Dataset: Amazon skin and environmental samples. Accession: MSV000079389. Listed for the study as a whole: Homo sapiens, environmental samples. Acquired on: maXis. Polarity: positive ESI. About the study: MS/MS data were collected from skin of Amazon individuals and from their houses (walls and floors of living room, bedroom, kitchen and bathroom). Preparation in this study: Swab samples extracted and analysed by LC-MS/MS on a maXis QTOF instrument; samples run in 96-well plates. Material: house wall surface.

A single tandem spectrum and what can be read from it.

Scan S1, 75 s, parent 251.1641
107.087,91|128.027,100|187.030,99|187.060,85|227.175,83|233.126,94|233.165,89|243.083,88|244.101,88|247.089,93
Tentative composition C15H23O3+. Some main peaks are unassigned, so the spectrum may be mixed.
